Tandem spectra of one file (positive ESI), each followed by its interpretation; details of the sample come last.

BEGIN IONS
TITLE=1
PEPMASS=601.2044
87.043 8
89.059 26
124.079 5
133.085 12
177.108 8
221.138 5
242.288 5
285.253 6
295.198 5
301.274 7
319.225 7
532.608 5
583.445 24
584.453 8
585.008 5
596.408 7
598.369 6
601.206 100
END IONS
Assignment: Fragments with one fitting formula: 89.059 C4H9O2+, 87.043 C4H7O2+. Often a marker: 89.059 (polyethylene glycol unit); isomers are possible. Eluted at 381 s.

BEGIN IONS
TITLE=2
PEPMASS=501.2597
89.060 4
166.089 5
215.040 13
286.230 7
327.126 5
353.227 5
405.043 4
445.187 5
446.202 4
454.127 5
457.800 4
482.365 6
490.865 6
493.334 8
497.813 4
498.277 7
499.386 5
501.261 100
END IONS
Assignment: Fragments with one fitting formula: 89.060 C4H9O2+. Often a marker: 89.060 (polyethylene glycol unit); isomers are possible. Eluted at 399 s.

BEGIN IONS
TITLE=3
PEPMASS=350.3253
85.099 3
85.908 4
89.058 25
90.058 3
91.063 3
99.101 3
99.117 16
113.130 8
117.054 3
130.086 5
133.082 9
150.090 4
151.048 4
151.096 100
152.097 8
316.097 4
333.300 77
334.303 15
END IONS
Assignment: Losses from the precursor: NH3 to 333.300. Fragments with one fitting formula: 99.117 C7H15+. Eluted at 398 s.

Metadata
Organism: Homo sapiens
MS platform: maXis impact HD
Preparation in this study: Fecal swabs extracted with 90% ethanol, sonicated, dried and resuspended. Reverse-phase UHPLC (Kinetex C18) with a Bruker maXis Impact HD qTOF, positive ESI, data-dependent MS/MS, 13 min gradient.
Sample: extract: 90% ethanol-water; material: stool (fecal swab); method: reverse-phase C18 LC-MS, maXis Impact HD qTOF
Title: American Gut Phase 1 - Metabolomics
